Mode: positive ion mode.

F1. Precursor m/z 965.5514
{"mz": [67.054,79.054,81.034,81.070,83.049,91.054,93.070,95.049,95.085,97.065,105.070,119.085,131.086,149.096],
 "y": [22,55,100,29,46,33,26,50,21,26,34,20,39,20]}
Small ions: 149.096 C10H13O+, 131.086 C10H11+, 119.085 C9H11+, 105.070 C8H9+, 97.065 C6H9O+, 95.085 C7H11+, 95.049 C6H7O+, 93.070 C7H9+, 91.054 C7H7+, 83.049 C5H7O+, 81.070 C6H9+, 81.034 C5H5O+, 79.054 C6H7+, 67.054 C5H7+. RT = 3.5 min

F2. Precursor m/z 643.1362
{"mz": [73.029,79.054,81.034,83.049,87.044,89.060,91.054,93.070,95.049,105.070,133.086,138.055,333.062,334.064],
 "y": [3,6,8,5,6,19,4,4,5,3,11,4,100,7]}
[2M+Na]+ of C12H14N4O4S, probably Sulfadimethoxine, COc1cc(NS(=O)(=O)c2ccc(N)cc2)nc(OC)n1. Class: Benzene and substituted derivatives. Another ion of the same compound would help confirm this. Estimated probability 0.73. RT = 3.6 min.
Peak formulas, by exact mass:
138.055 C7H8NO2+
95.049 C6H7O+
89.060 C4H9O2+
87.044 C4H7O2+
83.049 C5H7O+
81.034 C5H5O+
79.054 C6H7+

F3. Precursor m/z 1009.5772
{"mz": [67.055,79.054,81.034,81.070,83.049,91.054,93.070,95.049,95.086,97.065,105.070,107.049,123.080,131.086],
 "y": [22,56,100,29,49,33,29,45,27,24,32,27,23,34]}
Tentatively OCCOCCOCCOCCOCCOCCOCCOCCOCCOCCOCCOCCOCCOCCOCCOCCOCCOCCOCCOCCOCCOCCO (C44H90O23, [M+Na]+). Another ion of the same compound would help confirm this. Estimated probability 0.53. RT = 3.6 min.
Peak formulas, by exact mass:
131.086 C10H11+
123.080 C8H11O+
107.049 C7H7O+
105.070 C8H9+
97.065 C6H9O+
95.086 C7H11+
95.049 C6H7O+
93.070 C7H9+
91.054 C7H7+
83.049 C5H7O+
81.070 C6H9+
81.034 C5H5O+
79.054 C6H7+
67.055 C5H7+

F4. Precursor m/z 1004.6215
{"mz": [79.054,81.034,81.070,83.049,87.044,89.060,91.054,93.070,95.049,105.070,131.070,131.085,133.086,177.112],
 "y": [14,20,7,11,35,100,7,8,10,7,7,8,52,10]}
Tentatively OCCOCCOCCOCCOCCOCCOCCOCCOCCOCCOCCOCCOCCOCCOCCOCCOCCOCCOCCOCCOCCOCCO (C44H90O23, [M+NH4]+). A better scan would help confirm this. Estimated probability 0.69. RT = 3.6 min.
Peak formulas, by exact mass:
177.112 C8H17O4+
131.085 C10H11+
131.070 C6H11O3+
105.070 C8H9+
95.049 C6H7O+
93.070 C7H9+
91.054 C7H7+
89.060 C4H9O2+
87.044 C4H7O2+
83.049 C5H7O+
81.070 C6H9+
81.034 C5H5O+
79.054 C6H7+
Possible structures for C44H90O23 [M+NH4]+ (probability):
OCCOCCOCCOCCOCCOCCOCCOCCOCCOCCOCCOCCOCCOCCOCCOCCOCCOCCOCCOCCOCCOCCO, p=0.69
other, p=0.31

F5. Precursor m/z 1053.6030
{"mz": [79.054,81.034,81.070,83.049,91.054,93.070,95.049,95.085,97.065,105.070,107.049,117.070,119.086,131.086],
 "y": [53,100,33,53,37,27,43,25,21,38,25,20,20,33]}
Tentatively OCCOCCOCCOCCOCCOCCOCCOCCOCCOCCOCCOCCOCCOCCOCCOCCOCCOCCOCCOCCOCCOCCOCCO (C46H94O24, [M+Na]+). Another ion of the same compound would help confirm this. Estimated probability 0.58. RT = 3.6 min.
Peak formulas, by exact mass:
131.086 C10H11+
119.086 C9H11+
117.070 C9H9+
107.049 C7H7O+
105.070 C8H9+
97.065 C6H9O+
95.085 C7H11+
95.049 C6H7O+
93.070 C7H9+
91.054 C7H7+
83.049 C5H7O+
81.070 C6H9+
81.034 C5H5O+
79.054 C6H7+

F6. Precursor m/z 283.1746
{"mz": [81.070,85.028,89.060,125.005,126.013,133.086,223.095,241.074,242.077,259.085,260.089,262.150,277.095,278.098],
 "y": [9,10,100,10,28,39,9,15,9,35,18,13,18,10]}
Tentatively Hexaethylene glycol, OCCOCCOCCOCCOCCOCCO (C12H26O7, [M+H]+). Estimated probability 0.56. RT = 3.6 min.
Peak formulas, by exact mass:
89.060 C4H9O2+
85.028 C4H5O2+
81.070 C6H9+
Possible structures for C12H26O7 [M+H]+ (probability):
Hexaethylene glycol, OCCOCCOCCOCCOCCOCCO, p=0.56
other, p=0.44

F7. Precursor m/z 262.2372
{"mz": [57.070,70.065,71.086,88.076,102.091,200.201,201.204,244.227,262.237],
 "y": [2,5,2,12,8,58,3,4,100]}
[M+H]+ of C14H31NO3, probably 2-[2-(2-hydroxyethoxy)ethyl-octylamino]ethanol, CCCCCCCCN(CCO)CCOCCO. Class: Organonitrogen compounds. Estimated probability 0.70. RT = 3.7 min.
Peak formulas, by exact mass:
262.237 precursor
244.227 C14H30NO2+ (loss of H2O)
200.201 C12H26NO+ (loss of C2H6O2)
102.091 C5H12NO+
88.076 C4H10NO+
70.065 C4H8N+
Possible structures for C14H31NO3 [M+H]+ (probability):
2-[2-(2-hydroxyethoxy)ethyl-octylamino]ethanol, CCCCCCCCN(CCO)CCOCCO, p=0.70
other, p=0.30

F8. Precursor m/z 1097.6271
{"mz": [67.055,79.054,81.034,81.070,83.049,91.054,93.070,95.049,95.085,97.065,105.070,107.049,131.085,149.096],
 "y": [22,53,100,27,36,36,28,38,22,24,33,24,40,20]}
Tentatively OCCOCCOCCOCCOCCOCCOCCOCCOCCOCCOCCOCCOCCOCCOCCOCCOCCOCCOCCOCCOCCOCCOCCOCCO (C48H98O25, [M+Na]+). Another ion of the same compound would help confirm this. Estimated probability 0.62. RT = 3.7 min.
Peak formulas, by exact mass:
149.096 C10H13O+
131.085 C10H11+
107.049 C7H7O+
105.070 C8H9+
97.065 C6H9O+
95.085 C7H11+
95.049 C6H7O+
93.070 C7H9+
91.054 C7H7+
83.049 C5H7O+
81.070 C6H9+
81.034 C5H5O+
79.054 C6H7+
67.055 C5H7+

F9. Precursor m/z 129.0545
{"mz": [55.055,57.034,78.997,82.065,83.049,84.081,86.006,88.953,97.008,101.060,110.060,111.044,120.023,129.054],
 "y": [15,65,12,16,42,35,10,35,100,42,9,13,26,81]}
Losses from the precursor: H2O to 111.044, CO to 101.060, CH2O2 to 83.049, C2H2O3 to 55.055. Small ions: 111.044 C6H7O2+, 101.060 C5H9O2+, 83.049 C5H7O+, 57.034 C3H5O+, 55.055 C4H7+. RT = 3.7 min

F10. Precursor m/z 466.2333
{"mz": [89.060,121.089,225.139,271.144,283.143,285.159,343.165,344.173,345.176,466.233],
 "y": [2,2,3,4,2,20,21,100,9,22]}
Ion formula probably C26H32N3O5+. Another ion of the same compound would help confirm this. Estimated probability 0.60. RT = 3.7 min.
Peak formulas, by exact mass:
466.233 precursor
344.173 C19H24N2O4+•
343.165 C19H23N2O4+
285.159 C17H21N2O2+

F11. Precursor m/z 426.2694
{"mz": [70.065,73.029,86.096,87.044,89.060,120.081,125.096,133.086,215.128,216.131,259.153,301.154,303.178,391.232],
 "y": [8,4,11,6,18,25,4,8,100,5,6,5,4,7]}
Ion formula probably C19H40NO9+. A better scan would help confirm this. Estimated probability 0.87. RT = 3.8 min.
Peak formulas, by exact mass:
391.232 C19H35O8+ (loss of H2O + NH3)
215.128 C11H19O4+
125.096 C8H13O+
89.060 C4H9O2+
87.044 C4H7O2+
73.029 C3H5O2+

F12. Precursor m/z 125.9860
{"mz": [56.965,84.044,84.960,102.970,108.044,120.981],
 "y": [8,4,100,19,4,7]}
Probably not a sample metabolite as such: calcium adduct ion, CaC3H4NO2+. Estimated probability 0.65. RT = 3.9 min

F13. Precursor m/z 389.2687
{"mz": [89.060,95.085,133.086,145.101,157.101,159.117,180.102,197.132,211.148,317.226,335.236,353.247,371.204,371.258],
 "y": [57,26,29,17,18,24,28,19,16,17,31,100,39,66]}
Losses from the precursor: H2O to 371.258, 2 H2O to 353.247, 3 H2O to 335.236. Small ions: 159.117 C12H15+, 157.101 C12H13+, 145.101 C11H13+, 95.085 C7H11+, 89.060 C4H9O2+. RT = 3.9 min

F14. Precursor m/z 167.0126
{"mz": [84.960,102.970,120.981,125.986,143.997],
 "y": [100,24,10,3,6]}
Reads as inorganic or metal-containing ion. Estimated probability 0.80. RT = 3.9 min

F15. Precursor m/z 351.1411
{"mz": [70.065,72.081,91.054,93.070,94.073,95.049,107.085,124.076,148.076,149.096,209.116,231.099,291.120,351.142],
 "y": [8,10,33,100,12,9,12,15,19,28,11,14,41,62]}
Ion formula probably C16H24NaO7+. Another ion of the same compound would help confirm this. Estimated probability 0.79. RT = 4.0 min.
Peak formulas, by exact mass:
351.142 precursor
291.120 C14H20NaO5+ (loss of C2H4O2)
231.099 C12H16NaO3+
149.096 C10H13O+
107.085 C8H11+
95.049 C6H7O+
93.070 C7H9+
91.054 C7H7+

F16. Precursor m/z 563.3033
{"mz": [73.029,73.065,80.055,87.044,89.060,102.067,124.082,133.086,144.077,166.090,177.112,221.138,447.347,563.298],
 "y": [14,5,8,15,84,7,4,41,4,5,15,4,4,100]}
Small ions: 89.060 C4H9O2+, 87.044 C4H7O2+, 73.065 C4H9O+, 73.029 C3H5O2+. RT = 4.0 min

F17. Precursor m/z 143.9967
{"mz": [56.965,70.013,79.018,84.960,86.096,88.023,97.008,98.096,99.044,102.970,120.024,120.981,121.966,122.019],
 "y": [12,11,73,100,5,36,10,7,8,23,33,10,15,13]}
Reads as inorganic or metal-containing ion. A better scan would help confirm this. Estimated probability 0.78. RT = 4.1 min

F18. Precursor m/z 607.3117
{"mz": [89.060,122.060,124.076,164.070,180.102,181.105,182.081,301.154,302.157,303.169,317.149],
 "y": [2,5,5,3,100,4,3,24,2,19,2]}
Ion formula probably C33H43N4O7+. Class: Tetrapyrroles and derivatives. Estimated probability 0.89. RT = 4.1 min.
Peak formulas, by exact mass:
303.169 C17H23N2O3+
301.154 C17H21N2O3+
180.102 C10H14NO2+
124.076 C7H10NO+
122.060 C7H8NO+

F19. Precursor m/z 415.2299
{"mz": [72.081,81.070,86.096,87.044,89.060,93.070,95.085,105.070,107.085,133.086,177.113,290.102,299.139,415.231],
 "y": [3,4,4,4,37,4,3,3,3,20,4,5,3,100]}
Small ions: 107.085 C8H11+, 105.070 C8H9+, 95.085 C7H11+, 93.070 C7H9+, 89.060 C4H9O2+, 87.044 C4H7O2+, 86.096 C5H12N+, 81.070 C6H9+, 72.081 C4H10N+. RT = 4.1 min

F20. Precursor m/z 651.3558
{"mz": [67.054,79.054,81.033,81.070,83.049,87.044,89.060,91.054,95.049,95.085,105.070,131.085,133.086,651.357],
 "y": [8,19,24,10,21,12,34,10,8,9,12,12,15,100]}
Small ions: 131.085 C10H11+, 105.070 C8H9+, 95.085 C7H11+, 95.049 C6H7O+, 91.054 C7H7+, 89.060 C4H9O2+, 87.044 C4H7O2+, 83.049 C5H7O+, 81.070 C6H9+, 81.033 C5H5O+, 79.054 C6H7+, 67.054 C5H7+. RT = 4.1 min

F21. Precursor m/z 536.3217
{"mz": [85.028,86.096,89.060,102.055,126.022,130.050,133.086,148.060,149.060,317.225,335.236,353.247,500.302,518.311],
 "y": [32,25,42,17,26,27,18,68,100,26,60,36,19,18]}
Ion C29H46NO8+, likely [M+H]+ of C29H45NO8; structure open. Estimated probability 0.90. RT = 4.1 min.
Peak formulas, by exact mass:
518.311 C29H44NO7+ (loss of H2O)
500.302 C29H42NO6+ (loss of 2 H2O)
353.247 C24H33O2+
149.060 C9H9O2+
148.060 C5H10NO4+
130.050 C5H8NO3+
102.055 C4H8NO2+
86.096 C5H12N+
85.028 C4H5O2+

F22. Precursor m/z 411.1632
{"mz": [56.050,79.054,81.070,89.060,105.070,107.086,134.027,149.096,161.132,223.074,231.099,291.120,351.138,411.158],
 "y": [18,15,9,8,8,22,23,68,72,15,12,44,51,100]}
Losses from the precursor: C6H12O6 to 231.099. Small ions: 161.132 C12H17+, 149.096 C10H13O+, 107.086 C8H11+, 105.070 C8H9+, 89.060 C4H9O2+, 81.070 C6H9+, 79.054 C6H7+, 56.050 C3H6N+. RT = 4.1 min

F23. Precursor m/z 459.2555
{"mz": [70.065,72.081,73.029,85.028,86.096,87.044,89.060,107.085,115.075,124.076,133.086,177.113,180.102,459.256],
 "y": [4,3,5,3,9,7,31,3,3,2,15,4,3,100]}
Small ions: 124.076 C7H10NO+, 115.075 C6H11O2+, 107.085 C8H11+, 89.060 C4H9O2+, 87.044 C4H7O2+, 86.096 C5H12N+, 85.028 C4H5O2+, 73.029 C3H5O2+, 72.081 C4H10N+, 70.065 C4H8N+. RT = 4.1 min

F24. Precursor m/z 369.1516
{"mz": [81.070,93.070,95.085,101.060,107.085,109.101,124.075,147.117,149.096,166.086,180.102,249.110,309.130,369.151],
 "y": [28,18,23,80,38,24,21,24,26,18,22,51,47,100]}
Losses from the precursor: C2H4O2 to 309.130. Small ions: 166.086 C9H12NO2+, 149.096 C10H13O+, 147.117 C11H15+, 124.075 C7H10NO+, 109.101 C8H13+, 107.085 C8H11+, 101.060 C5H9O2+, 95.085 C7H11+, 93.070 C7H9+, 81.070 C6H9+. RT = 4.1 min

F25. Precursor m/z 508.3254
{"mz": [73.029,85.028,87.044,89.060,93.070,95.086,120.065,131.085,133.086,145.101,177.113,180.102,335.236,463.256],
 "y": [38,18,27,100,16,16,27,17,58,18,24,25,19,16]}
Ion formula probably C28H46NO7+. Estimated probability 0.63. RT = 4.1 min.
Peak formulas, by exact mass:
180.102 C10H14NO2+
145.101 C11H13+
131.085 C10H11+
120.065 C4H10NO3+
95.086 C7H11+
93.070 C7H9+
87.044 C4H7O2+
85.028 C4H5O2+
73.029 C3H5O2+

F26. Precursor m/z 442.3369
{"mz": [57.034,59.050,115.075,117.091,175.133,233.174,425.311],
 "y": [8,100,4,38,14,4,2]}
[M+NH4]+ of C21H44O8, probably PPG (7), CC(O)COC(C)COC(C)COC(C)COC(C)COC(C)COC(C)CO. Estimated probability 0.86. RT = 4.2 min.
Peak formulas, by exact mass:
233.174 C12H25O4+
175.133 C9H19O3+
117.091 C6H13O2+
59.050 C3H7O+
57.034 C3H5O+
Possible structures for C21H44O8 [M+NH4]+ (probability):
PPG (7), CC(O)COC(C)COC(C)COC(C)COC(C)COC(C)COC(C)CO, p=0.86
CC(O)COCC(C)OCC(C)OCC(C)OCC(C)OCC(C)OCC(C)O, p=0.03
other, p=0.11

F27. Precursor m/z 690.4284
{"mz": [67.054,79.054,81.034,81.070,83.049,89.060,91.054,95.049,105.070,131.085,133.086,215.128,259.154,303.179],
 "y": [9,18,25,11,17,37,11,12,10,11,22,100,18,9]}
Candidate ion formulas, none certain: C35H61N3NaO9+ (score 0.30, explains 100%). Small ions: 131.085 C10H11+, 105.070 C8H9+, 95.049 C6H7O+, 91.054 C7H7+, 89.060 C4H9O2+, 83.049 C5H7O+, 81.070 C6H9+, 81.034 C5H5O+, 79.054 C6H7+, 67.054 C5H7+. RT = 4.2 min

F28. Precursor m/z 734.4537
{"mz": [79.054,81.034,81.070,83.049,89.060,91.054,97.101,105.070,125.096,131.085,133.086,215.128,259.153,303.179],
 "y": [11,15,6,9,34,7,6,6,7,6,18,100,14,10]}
Ion C33H68NO16+, likely [M+NH4]+ of C33H64O16; structure open. A better scan would help confirm this. Estimated probability 0.74. RT = 4.2 min.
Peak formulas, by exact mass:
303.179 C15H27O6+
259.153 C13H23O5+
215.128 C11H19O4+
131.085 C10H11+
125.096 C8H13O+
105.070 C8H9+
97.101 C7H13+
91.054 C7H7+
89.060 C4H9O2+
83.049 C5H7O+
81.070 C6H9+
81.034 C5H5O+
79.054 C6H7+

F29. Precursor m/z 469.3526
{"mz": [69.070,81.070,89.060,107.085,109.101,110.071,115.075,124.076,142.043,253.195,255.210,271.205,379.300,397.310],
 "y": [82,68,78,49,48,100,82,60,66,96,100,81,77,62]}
Ion C27H49O6+, likely [M+H]+ of C27H48O6; structure open. Class: Steroids and steroid derivatives. Estimated probability 0.92. RT = 4.2 min.
Peak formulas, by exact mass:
397.310 C27H41O2+ (loss of H8O4)
379.300 C27H39O+ (loss of H10O5)
255.210 C19H27+
253.195 C19H25+
115.075 C6H11O2+
109.101 C8H13+
107.085 C8H11+
81.070 C6H9+
69.070 C5H9+

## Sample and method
Sample origin: Homo sapiens
MS platform: Q Exactive
Study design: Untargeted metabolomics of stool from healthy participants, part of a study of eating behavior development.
Extract: ethanol-water (9:1)
Material: stool
Method: C18 RP-UHPLC, Q Exactive, positive mode
Clinical group: healthy
Title: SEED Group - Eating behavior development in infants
